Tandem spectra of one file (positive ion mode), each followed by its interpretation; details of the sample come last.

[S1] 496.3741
75.045  99 <C3H7O2+>;
81.071  25 <C6H9+>;
83.086  25 <C6H11+>;
85.102  47 <C6H13+>;
95.086  23 <C7H11+>;
97.102  28 <C7H13+>;
98.985  100 <H4O4P+>;
105.070  22 <C8H9+>;
124.016  15 <C2H7NO3P+>;
142.026  19 <C2H9NO4P+>;
155.011  64 <C3H8O5P+>;
173.021  36 <C3H10O6P+>;
182.118  18 <C10H16NO2+>;
194.118  23 <C11H16NO2+>;
355.357  38 <C23H47O2+>;
432.440  46;
453.335  86 <C23H50O6P+ (C2H5N lost)>;
478.361  17
ID: A weak lead: LPE O-20:0, C25H54NO6P, [M+H]+. tR 614 s.

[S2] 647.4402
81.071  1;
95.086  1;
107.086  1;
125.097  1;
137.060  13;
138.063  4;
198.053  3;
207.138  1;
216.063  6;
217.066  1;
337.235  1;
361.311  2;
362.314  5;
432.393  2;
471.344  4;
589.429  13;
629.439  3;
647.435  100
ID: Low-mass fragments fit 125.097 C8H13O+, 107.086 C8H11+, 95.086 C7H11+, 81.071 C6H9+. tR 615 s.

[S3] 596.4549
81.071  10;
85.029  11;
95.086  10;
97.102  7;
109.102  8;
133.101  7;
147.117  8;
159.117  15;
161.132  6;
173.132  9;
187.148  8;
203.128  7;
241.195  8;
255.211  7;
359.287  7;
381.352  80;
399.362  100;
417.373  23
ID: Low-mass fragments fit 173.132 C13H17+, 161.132 C12H17+, 159.117 C12H15+, 147.117 C11H15+, 133.101 C10H13+, 109.102 C8H13+, 97.102 C7H13+, 95.086 C7H11+, 85.029 C4H5O2+, 81.071 C6H9+. tR 616 s.

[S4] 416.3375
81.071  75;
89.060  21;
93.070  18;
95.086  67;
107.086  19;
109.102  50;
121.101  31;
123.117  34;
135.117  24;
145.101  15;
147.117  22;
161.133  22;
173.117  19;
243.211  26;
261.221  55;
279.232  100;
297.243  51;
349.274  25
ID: Ranked ion formulas (unconfirmed): C23H46NO5+ (score 0.62, explains 80%). Under C23H46NO5+: fragment formulas: 349.274 C22H37O3+, 297.243 C18H33O3+, 173.117 C9H17O3+, 161.133 C12H17+, 147.117 C11H15+, 145.101 C11H13+, 135.117 C10H15+, 123.117 C9H15+, 121.101 C9H13+, 109.102 C8H13+, 107.086 C8H11+, 95.086 C7H11+, 93.070 C7H9+, 81.071 C6H9+. tR 619 s.

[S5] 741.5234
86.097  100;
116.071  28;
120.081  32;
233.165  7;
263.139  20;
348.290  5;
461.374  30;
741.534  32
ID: Low-mass fragments fit 120.081 C8H10N+, 116.071 C5H10NO2+, 86.097 C5H12N+. Commonly read as 120.081 (phenylalanine immonium), 86.097 (leucine or isoleucine immonium), though other structures fit. tR 619 s.

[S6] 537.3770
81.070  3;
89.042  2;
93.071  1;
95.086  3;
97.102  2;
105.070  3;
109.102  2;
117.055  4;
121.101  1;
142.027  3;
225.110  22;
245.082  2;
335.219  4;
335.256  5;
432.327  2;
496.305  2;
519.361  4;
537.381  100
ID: Ranked ion formulas (unconfirmed): C29H54NaO7+ (score 0.13, explains 82%). Low-mass fragments fit 121.101 C9H13+, 117.055 C5H9O3+, 109.102 C8H13+, 105.070 C8H9+, 97.102 C7H13+, 95.086 C7H11+, 93.071 C7H9+, 81.070 C6H9+. tR 621 s.

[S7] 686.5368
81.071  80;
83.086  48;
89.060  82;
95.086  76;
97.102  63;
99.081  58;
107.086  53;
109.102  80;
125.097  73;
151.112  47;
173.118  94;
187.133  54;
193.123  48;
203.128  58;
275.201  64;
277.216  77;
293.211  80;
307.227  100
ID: Low-mass fragments fit 173.118 C9H17O3+, 151.112 C10H15O+, 125.097 C8H13O+, 109.102 C8H13+, 107.086 C8H11+, 99.081 C6H11O+, 97.102 C7H13+, 95.086 C7H11+, 89.060 C4H9O2+, 83.086 C6H11+, 81.071 C6H9+. Commonly read as 89.060 (polyethylene glycol unit), though other structures fit. tR 623 s.

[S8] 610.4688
81.071  11 <C6H9+>;
85.029  12 <C4H5O2+>;
85.102  6 <C6H13+>;
95.086  11 <C7H11+>;
97.102  7 <C7H13+>;
109.102  8 <C8H13+>;
135.117  6 <C10H15+>;
147.117  8 <C11H15+>;
159.117  17 <C12H15+>;
161.133  8 <C12H17+>;
173.133  10 <C13H17+>;
187.148  9 <C14H19+>;
201.164  7 <C15H21+>;
241.195  9 <C18H25+>;
255.211  8 <C19H27+>;
395.368  86;
413.378  100 <C29H49O+>;
431.389  22 <C29H51O2+>
ID: [M+NH4]+ of C35H60O7; a weak lead is CCC(CCC(C)C1CCC2C3C(O)C=C4CC(OC5OC(CO)C(O)C(O)C5O)CCC4(C)C3CCC12C)C(C)C or something close to it. Class: Steroids and steroid derivatives. tR 626 s.
Chance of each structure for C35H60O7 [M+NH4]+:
26% CCC(CCC(C)C1CCC2C3C(O)C=C4CC(OC5OC(CO)C(O)C(O)C5O)CCC4(C)C3CCC12C)C(C)C
74% other

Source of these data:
Species: Mus musculus
Acquired on: Q Exactive
Preparation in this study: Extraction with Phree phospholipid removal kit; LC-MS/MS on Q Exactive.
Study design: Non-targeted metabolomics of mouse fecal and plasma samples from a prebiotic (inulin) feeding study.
Extract: Phree phospholipid removal kit
Treatment: inulin prebiotic
Material: feces
Dataset: Plasma and Fecal Samples
Keywords: metabolomics, plasma
